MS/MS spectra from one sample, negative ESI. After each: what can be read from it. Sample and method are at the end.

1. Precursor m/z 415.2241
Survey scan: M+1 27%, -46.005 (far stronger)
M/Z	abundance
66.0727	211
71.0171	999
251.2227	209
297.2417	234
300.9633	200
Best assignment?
Best ion formula, uncertain: C23H31N2O5-. This ion alone may not settle the call. Much of the strong signal is not assigned to this ion. Retention 22.3 min. Energy setting: 21.5.

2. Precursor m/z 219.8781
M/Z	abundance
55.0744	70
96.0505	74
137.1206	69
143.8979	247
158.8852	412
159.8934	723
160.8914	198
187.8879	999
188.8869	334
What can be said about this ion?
Likely inorganic or metal-containing ion. Confidence 0.80. Retention 22.3 min. Energy setting: 21.5.

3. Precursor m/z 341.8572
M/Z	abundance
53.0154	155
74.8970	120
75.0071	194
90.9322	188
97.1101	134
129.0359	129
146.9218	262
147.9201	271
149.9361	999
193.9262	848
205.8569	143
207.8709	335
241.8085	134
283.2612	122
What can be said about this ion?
Likely inorganic or metal-containing ion. Confidence 0.80. Retention 22.3 min. Energy setting: 21.5.

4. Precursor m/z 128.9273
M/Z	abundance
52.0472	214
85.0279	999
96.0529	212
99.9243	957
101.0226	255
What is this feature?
Likely inorganic or metal-containing ion. This scan alone may not settle the call. Confidence 0.78. The spectrum may be mixed. Retention 22.3 min. Energy setting: 21.5.

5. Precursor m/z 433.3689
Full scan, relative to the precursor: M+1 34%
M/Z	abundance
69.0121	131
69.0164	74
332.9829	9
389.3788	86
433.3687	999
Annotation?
Neutral losses: CO2 to 389.3788. The ion is C28H49O3-. This scan alone may not settle the call. Retention 22.3 min. Energy setting: 21.5.

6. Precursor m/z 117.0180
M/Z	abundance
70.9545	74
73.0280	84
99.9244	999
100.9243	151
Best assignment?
Likely inorganic or metal-containing ion. Confidence 0.80. The spectrum may be mixed. Retention 22.3 min. Energy setting: 21.5.

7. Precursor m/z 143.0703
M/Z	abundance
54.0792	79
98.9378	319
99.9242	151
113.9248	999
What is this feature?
Likely inorganic or metal-containing ion. Confidence 0.80. The spectrum may be mixed. Retention 22.3 min. Energy setting: 21.5.

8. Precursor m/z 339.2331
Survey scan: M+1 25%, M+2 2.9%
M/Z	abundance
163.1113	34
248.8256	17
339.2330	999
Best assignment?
[M-H]- of C23H32O2, probably 2,2`-Methylenebis(6-tert-butyl-p-cresol), Cc1cc(Cc2cc(C)cc(C(C)(C)C)c2O)c(O)c(C(C)(C)C)c1. Retention 22.3 min. Energy setting: 21.5.

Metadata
Sample origin: Solanum lycopersicum
MS platform: Thermo Q Exactive Plus Orbitrap
Sample metadata: extract: isopropanol/chloroform/methanol lipid extraction; material: roots; method: C30 reversed phase, negative mode; treatment: hypoxia (48 h waterlogging); strain: Moneymaker; chromatography: Reversed phase; Thermo Accucore C30 (150 x 2.1mm,2.6um)
Project: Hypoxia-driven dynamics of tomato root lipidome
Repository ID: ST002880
